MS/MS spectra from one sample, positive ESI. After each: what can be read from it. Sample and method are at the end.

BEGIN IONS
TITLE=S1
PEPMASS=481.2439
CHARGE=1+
70.0655 39 C4H8N+
72.0811 29 C4H10N+
84.0810 28 C5H10N+
86.0966 93 C5H12N+
87.0998 10
110.0714 18 C5H8N3+
116.0709 17 C5H10NO2+
120.0810 34 C8H10N+
130.0652 27 C9H8N+
136.0757 15 C8H10NO+
137.0597 100 C8H9O2+
141.1019 10 C7H13N2O+
159.0918 43 C10H11N2+
170.0601 22 C11H8NO+
187.0870 27 C11H11N2O+
187.1444 10 C9H19N2O2+
200.1440 24 C14H18N+
211.1054 19
227.1548 14 C15H19N2+
255.1280 10
255.1525 30
272.1754 89 C16H22N3O+
273.1788 19
297.1120 10 C18H17O4+ (loss of C8H16N4O)
300.1703 15 C17H22N3O2+ (loss of C9H11NO3)
324.1886 23
368.2158 33
437.2736 14
END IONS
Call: [M+H]+ of C26H32N4O5; a weak lead is CCC(C)C(NC(=O)C(N)Cc1c[nH]c2ccccc12)C(=O)NC(Cc1ccc(O)cc1)C(=O)O or something close to it. Observed at 162 s.
Structure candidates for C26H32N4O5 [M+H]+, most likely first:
CCC(C)C(NC(=O)C(N)Cc1c[nH]c2ccccc12)C(=O)NC(Cc1ccc(O)cc1)C(=O)O (0.09)
CC(C)CC(N)C(=O)NC(Cc1c[nH]c2ccccc12)C(=O)NC(Cc1ccc(O)cc1)C(=O)O (0.04)
not listed (0.87)

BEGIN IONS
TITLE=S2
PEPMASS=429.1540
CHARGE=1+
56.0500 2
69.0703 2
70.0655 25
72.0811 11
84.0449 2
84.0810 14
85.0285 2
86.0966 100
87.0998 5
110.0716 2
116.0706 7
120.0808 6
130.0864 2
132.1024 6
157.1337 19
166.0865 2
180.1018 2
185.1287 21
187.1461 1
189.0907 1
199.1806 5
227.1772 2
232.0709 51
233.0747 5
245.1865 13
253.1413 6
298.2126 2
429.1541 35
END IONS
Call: Fragments with one fitting formula: 132.1024 C6H14NO2+, 120.0808 C8H10N+, 116.0706 C5H10NO2+, 86.0966 C5H12N+, 84.0810 C5H10N+, 72.0811 C4H10N+, 70.0655 C4H8N+. Formula: undetermined. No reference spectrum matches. Observed at 169 s.

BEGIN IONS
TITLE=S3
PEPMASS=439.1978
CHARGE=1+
70.0655 27 C4H8N+
72.0811 19 C4H10N+
84.0810 11 C5H10N+
86.0966 26 C5H12N+
97.0762 13 C5H9N2+
98.0602 47 C5H8NO+
110.0712 4 C5H8N3+
114.1027 26 C5H12N3+
115.0867 18 C5H11N2O+
116.0710 10 C5H10NO2+
120.0809 18 C8H10N+
136.0757 5 C8H10NO+
157.1086 32 C6H13N4O+
159.0917 6 C10H11N2+
188.0705 22 C11H10NO2+
205.0975 10 C11H13N2O2+
207.1126 14 C11H15N2O2+
237.0911 8 C16H13O2+
239.1060 7 C16H15O2+
247.0767 9 C17H11O2+ (loss of C6H16N4O3)
263.0699 4 C17H11O3+ (loss of C6H16N4O2)
265.0858 60 C17H13O3+ (loss of C6H14N4O2)
266.0890 11
283.0972 6 C17H15O4+ (loss of C6H12N4O)
291.0649 21 C18H11O4+ (loss of C5H16N4O)
404.1598 6 C23H22N3O4+ (loss of H2O + NH3)
421.1871 7 C23H25N4O4+ (loss of H2O)
439.1973 100 C23H27N4O5+ precursor
END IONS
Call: [M+H]+ of C23H26N4O5; a weak lead is NC(Cc1ccccc1)C(=O)NC(CO)C(=O)NC(Cc1c[nH]c2ccccc12)C(=O)O or something close to it. This scan alone may not settle the call. Observed at 163 s.
Structure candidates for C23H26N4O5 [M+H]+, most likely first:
NC(CO)C(=O)NC(Cc1ccccc1)C(=O)NC(Cc1c[nH]c2ccccc12)C(=O)O (0.10)
NC(Cc1ccccc1)C(=O)NC(CO)C(=O)NC(Cc1c[nH]c2ccccc12)C(=O)O (0.10)
not listed (0.80)

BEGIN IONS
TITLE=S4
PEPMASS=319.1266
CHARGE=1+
70.0656 1
81.0702 1
82.0653 1
84.0810 2 C5H10N+
86.0967 2 C5H12N+
120.0809 1
126.0551 1
128.0707 1
132.1021 1
133.0650 1
150.0916 1
200.0686 1
231.1107 31 C11H16N2NaO2+ (loss of C3H4O3)
232.0940 1 C11H15NNaO3+ (loss of C3H5NO2)
232.1140 4
259.1048 1
260.0887 5 C12H15NNaO4+ (loss of C2H5NO)
261.0922 1
273.1218 1
277.1158 9 C12H18N2NaO4+ (loss of C2H2O)
278.1197 1
283.1076 1
300.1954 9
301.1155 2 C14H18N2NaO4+ (loss of H2O)
301.1996 2
319.1266 100 C14H20N2NaO5+ precursor
END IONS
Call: Ion C14H20N2NaO5+, likely [M+Na]+ of C14H20N2O5; structure open. Observed at 164 s.

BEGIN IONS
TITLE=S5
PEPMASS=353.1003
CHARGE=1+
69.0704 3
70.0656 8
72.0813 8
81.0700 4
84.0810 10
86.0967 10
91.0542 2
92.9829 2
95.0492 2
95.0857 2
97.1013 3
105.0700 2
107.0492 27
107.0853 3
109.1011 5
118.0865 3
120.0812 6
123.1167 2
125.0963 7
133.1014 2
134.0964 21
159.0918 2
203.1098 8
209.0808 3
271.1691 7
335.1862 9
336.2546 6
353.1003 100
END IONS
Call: Fragments with one fitting formula: 159.0918 C10H11N2+, 134.0964 C9H12N+, 133.1014 C10H13+, 123.1167 C9H15+, 120.0812 C8H10N+, 118.0865 C5H12NO2+, 109.1011 C8H13+, 107.0853 C8H11+, 105.0700 C8H9+, 97.1013 C7H13+, 95.0857 C7H11+, 91.0542 C7H7+, 86.0967 C5H12N+, 84.0810 C5H10N+, 81.0700 C6H9+, 72.0813 C4H10N+, 70.0656 C4H8N+, 69.0704 C5H9+. Ranked ion formulas (unconfirmed): C12H21N2O8S+ 0.10. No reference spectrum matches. Observed at 167 s.

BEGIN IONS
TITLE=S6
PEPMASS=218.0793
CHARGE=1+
72.0811 4 C4H10N+ (loss of C6H3NaO3)
84.0810 2 C5H10N+ (loss of C5H3NaO3)
87.0443 5 C4H7O2+ (loss of C6H6NNaO)
91.0542 1 C7H7+ (loss of C3H6NNaO3)
95.0855 3 C7H11+ (loss of C3H2NNaO3)
105.0700 3 C8H9+ (loss of C2H4NNaO3)
107.0491 3 C7H7O+ (loss of C3H6NNaO2)
107.0857 2 C8H11+ (loss of C2H2NNaO3)
109.1017 1 C8H13+ (loss of C2NNaO3)
111.0441 2 C6H7O2+ (loss of C4H6NNaO)
121.1016 1 C9H13+ (loss of CNNaO3)
131.0858 1 C10H11+ (loss of H2NNaO3)
145.1010 1
149.0123 3
155.0704 4 C8H11O3+ (loss of C2H2NNa)
159.1171 4
172.9532 2
173.0811 3 C9H12NNaO+•
173.1330 2
173.1491 3
175.0757 2
178.0472 2 C7H9NNaO3+ (loss of C3H4)
187.0518 1
187.1460 1
189.0552 1
199.0754 3
201.1276 1
218.0793 100 C10H13NNaO3+ precursor
END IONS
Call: Tentative composition C10H13NNaO3+. This ion alone may not settle the call. Observed at 168 s.

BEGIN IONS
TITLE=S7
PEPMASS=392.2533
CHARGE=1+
57.0705 5 C4H9+
69.0702 2
70.0655 4
71.0859 8 C5H11+
72.0811 2
84.0811 2
86.0967 100 C5H12N+
87.0999 5
120.0810 4
121.1013 5 C9H13+
130.0653 3
132.0810 2
135.1169 1
149.0236 47 C8H5O3+
150.0271 4
159.0920 7 C10H11N2+
160.0959 1
166.0867 4
167.0343 5 C8H7O4+
170.0605 2
181.1225 3
188.0708 1
199.1808 48 C11H23N2O+ (loss of C10H11NO3)
200.1842 6
227.1759 15 C12H23N2O2+ (loss of C9H11NO2)
228.1793 2
245.0923 4
279.1698 3
END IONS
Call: [M+H]+ of C21H33N3O4; a weak lead is Leu-Leu-Phe, CC(C)CC(N)C(=O)NC(CC(C)C)C(=O)NC(Cc1ccccc1)C(=O)O or something close to it. Class: Polypeptides. Observed at 165 s.
Structure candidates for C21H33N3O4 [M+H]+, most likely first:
Leu-Leu-Phe, CC(C)CC(N)C(=O)NC(CC(C)C)C(=O)NC(Cc1ccccc1)C(=O)O (0.10)
Leu-Ile-Phe, CCC(C)C(NC(=O)C(N)CC(C)C)C(=O)NC(Cc1ccccc1)C(=O)O (0.04)
not listed (0.86)

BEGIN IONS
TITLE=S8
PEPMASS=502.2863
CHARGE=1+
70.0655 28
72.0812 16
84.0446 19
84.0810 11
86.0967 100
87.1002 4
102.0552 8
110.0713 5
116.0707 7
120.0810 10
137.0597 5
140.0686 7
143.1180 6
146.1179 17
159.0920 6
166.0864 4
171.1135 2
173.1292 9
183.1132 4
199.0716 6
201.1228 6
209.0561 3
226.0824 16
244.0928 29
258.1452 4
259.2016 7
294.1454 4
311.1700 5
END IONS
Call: Fragments with one fitting formula: 159.0920 C10H11N2+, 146.1179 C7H16NO2+, 120.0810 C8H10N+, 116.0707 C5H10NO2+, 102.0552 C4H8NO2+, 86.0967 C5H12N+, 84.0810 C5H10N+, 84.0446 C4H6NO+, 72.0812 C4H10N+, 70.0655 C4H8N+. Formula: undetermined. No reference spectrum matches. Observed at 164 s.

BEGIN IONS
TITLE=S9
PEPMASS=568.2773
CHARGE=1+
60.0450 3
70.0655 49 C4H8N+
72.0811 19 C4H10N+
84.0448 3
84.0811 14 C5H10N+
86.0967 100 C5H12N+
110.0715 4
115.0503 16 C4H7N2O2+
116.0708 12 C5H10NO2+
120.0811 12 C8H10N+
129.1019 3
130.0650 9 C9H8N+
130.0863 3
132.0809 18 C9H10N+
136.0758 6 C8H10NO+
159.0921 4
182.0812 6 C9H12NO3+
187.0868 25 C11H11N2O+
197.1287 4
215.1396 22 C10H19N2O3+
229.1544 8 C11H21N2O3+
242.1501 7 C11H20N3O3+
246.1239 34 C13H16N3O2+
247.1269 3
274.1186 62 C14H16N3O3+
275.1213 11
295.1638 13
387.1996 3
END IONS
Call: Tentative composition C29H38N5O7+. Observed at 166 s.

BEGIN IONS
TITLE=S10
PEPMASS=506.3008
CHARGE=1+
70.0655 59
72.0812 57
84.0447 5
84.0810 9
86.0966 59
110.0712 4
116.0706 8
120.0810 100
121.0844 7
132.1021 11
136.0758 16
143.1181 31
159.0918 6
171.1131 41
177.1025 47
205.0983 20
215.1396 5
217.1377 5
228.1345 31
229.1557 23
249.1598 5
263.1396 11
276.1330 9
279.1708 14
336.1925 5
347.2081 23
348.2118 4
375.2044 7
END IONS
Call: Fragments with one fitting formula: 159.0918 C10H11N2+, 143.1181 C7H15N2O+, 120.0810 C8H10N+, 116.0706 C5H10NO2+, 86.0966 C5H12N+, 84.0810 C5H10N+, 84.0447 C4H6NO+, 72.0812 C4H10N+, 70.0655 C4H8N+. Ranked ion formulas (unconfirmed): C30H40N3O4+ 0.14. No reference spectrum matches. Observed at 165 s.

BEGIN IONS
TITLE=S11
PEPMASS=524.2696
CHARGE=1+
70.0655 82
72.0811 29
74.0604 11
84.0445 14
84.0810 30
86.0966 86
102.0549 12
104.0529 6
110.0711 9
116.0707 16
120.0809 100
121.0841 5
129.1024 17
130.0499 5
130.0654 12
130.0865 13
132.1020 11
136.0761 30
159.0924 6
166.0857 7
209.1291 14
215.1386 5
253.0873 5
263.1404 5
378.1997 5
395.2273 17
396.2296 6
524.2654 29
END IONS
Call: Losses from the precursor: C5H7NO3 to 395.2273. Fragments with one fitting formula: 136.0761 C8H10NO+, 130.0865 C6H12NO2+, 130.0654 C9H8N+, 130.0499 C5H8NO3+, 120.0809 C8H10N+, 116.0707 C5H10NO2+, 110.0711 C5H8N3+, 102.0549 C4H8NO2+, 86.0966 C5H12N+, 84.0810 C5H10N+, 84.0445 C4H6NO+, 74.0604 C3H8NO+, 72.0811 C4H10N+, 70.0655 C4H8N+. Formula: undetermined. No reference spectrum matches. Observed at 162 s.

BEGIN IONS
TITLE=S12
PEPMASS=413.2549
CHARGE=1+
70.0655 19 C4H8N+
72.0811 11 C4H10N+
84.0445 2 C4H6NO+
84.0810 19 C5H10N+
85.0286 2 C4H5O2+
86.0967 22 C5H12N+
107.0492 7 C7H7O+
110.0714 6 C5H8N3+
116.0707 10 C5H10NO2+
118.0863 4 C5H12NO2+
120.0809 12 C8H10N+
128.0706 2 C6H10NO2+
130.0861 2 C6H12NO2+
133.0648 8 C9H9O+
136.0757 2 C8H10NO+
144.1021 2 C7H14NO2+
149.0601 5 C9H9O2+
177.1025 2 C10H13N2O+
187.0060 2
188.0680 9
237.1097 4 C11H15N3O3+•
249.1391 15 C17H17N2+ (loss of C6H16N2O3)
250.1440 2
267.1688 2
379.0848 2
390.9817 2
395.2424 7 C23H31N4O2+ (loss of H2O)
413.2523 100 C23H33N4O3+ precursor
END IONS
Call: Tentative composition C23H33N4O3+. This ion alone may not settle the call. Observed at 163 s.

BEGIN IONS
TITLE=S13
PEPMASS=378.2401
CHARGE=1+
55.0547 4 C4H7+
70.0656 15 C4H8N+
72.0811 83 C4H10N+
73.0843 3
81.0701 4 C6H9+
84.0811 5 C5H10N+
85.0650 5 C5H9O+
86.0966 100 C5H12N+
87.1000 6
93.0700 4
95.0857 5 C7H11+
107.0494 3
107.0856 3
109.1014 3
111.0808 3
120.0810 35 C8H10N+
121.0848 3
121.1011 4 C9H13+
123.1169 3
133.0650 7 C9H9O+
166.0866 11 C9H12NO2+
185.1651 96 C10H21N2O+ (loss of C10H11NO3)
186.1685 10
213.1600 39 C11H21N2O2+ (loss of C9H11NO2)
214.1639 5
219.1497 15 C13H19N2O+ (loss of C7H13NO3)
247.1443 4
279.1702 9 C15H23N2O3+ (loss of C5H9NO)
END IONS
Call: [M+H]+ of C20H31N3O4; a weak lead is Val-Phe-Ile, CCC(C)C(NC(=O)C(Cc1ccccc1)NC(=O)C(N)C(C)C)C(=O)O or something close to it. Class: Polypeptides. Observed at 161 s.

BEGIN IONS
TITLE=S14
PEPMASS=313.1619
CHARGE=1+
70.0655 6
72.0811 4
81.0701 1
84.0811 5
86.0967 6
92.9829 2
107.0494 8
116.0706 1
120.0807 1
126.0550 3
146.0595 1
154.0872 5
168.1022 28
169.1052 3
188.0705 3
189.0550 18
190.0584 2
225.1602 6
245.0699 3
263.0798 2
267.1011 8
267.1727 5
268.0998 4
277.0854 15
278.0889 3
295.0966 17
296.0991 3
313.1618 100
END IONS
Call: Fragments with one fitting formula: 120.0807 C8H10N+, 116.0706 C5H10NO2+, 107.0494 C7H7O+, 86.0967 C5H12N+, 84.0811 C5H10N+, 72.0811 C4H10N+, 70.0655 C4H8N+. Formula: undetermined. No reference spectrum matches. Observed at 165 s.

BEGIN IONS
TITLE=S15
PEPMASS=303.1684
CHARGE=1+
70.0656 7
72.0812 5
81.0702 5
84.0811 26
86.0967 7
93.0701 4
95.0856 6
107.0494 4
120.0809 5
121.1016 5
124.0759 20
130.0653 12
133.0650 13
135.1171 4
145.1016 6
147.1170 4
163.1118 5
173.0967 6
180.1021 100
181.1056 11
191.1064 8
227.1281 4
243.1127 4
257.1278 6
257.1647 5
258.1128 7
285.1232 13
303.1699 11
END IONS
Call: Fragments with one fitting formula: 145.1016 C11H13+, 120.0809 C8H10N+, 95.0856 C7H11+, 86.0967 C5H12N+, 84.0811 C5H10N+, 72.0812 C4H10N+, 70.0656 C4H8N+. Formula: undetermined. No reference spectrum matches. Observed at 162 s.

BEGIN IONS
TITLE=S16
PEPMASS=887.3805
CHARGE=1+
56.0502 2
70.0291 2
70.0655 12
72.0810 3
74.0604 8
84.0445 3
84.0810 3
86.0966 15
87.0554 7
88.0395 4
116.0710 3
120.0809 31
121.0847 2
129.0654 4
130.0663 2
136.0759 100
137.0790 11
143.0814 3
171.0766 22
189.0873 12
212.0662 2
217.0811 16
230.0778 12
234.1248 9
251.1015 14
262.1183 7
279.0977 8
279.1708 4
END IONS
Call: Fragments with one fitting formula: 171.0766 C7H11N2O3+, 120.0809 C8H10N+, 87.0554 C3H7N2O+, 86.0966 C5H12N+, 74.0604 C3H8NO+, 70.0655 C4H8N+. Formula: undetermined. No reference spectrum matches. Observed at 169 s.

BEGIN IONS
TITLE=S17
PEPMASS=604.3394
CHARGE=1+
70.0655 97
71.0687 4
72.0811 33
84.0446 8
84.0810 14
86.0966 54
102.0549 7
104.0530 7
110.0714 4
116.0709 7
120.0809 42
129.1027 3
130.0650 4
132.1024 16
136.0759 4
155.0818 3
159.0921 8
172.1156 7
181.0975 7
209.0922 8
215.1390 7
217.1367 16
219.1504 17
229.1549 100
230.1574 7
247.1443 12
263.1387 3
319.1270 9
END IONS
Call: Fragments with one fitting formula: 159.0921 C10H11N2+, 132.1024 C6H14NO2+, 120.0809 C8H10N+, 116.0709 C5H10NO2+, 102.0549 C4H8NO2+, 86.0966 C5H12N+, 84.0810 C5H10N+, 84.0446 C4H6NO+, 72.0811 C4H10N+, 70.0655 C4H8N+. Formula: undetermined. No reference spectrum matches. Observed at 164 s.

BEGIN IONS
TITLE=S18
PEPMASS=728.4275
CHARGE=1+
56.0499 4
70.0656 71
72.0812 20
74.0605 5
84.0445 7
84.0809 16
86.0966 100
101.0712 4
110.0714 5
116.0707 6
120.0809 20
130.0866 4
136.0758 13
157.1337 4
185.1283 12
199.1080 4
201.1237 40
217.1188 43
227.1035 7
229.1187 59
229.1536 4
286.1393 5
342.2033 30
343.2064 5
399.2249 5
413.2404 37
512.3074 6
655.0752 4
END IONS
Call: Fragments with one fitting formula: 120.0809 C8H10N+, 116.0707 C5H10NO2+, 86.0966 C5H12N+, 84.0809 C5H10N+, 84.0445 C4H6NO+, 72.0812 C4H10N+, 70.0656 C4H8N+. Formula: undetermined. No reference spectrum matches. Observed at 162 s.

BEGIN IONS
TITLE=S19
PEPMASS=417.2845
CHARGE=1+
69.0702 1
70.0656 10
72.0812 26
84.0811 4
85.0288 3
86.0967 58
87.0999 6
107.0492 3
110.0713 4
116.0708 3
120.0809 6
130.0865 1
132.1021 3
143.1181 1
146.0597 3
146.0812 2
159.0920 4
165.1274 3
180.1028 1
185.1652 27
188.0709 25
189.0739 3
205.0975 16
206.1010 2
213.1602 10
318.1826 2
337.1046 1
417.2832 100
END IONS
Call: Fragments with one fitting formula: 159.0920 C10H11N2+, 120.0809 C8H10N+, 116.0708 C5H10NO2+, 86.0967 C5H12N+, 84.0811 C5H10N+, 72.0812 C4H10N+, 70.0656 C4H8N+. Formula: undetermined. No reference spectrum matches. Observed at 165 s.

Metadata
Sample origin: Mus musculus
Mass spectrometer: QExactive
Sample metadata: material: feces; strain: DBA/2J; time: 1 week
Data set: Mouse Paroxetine administration
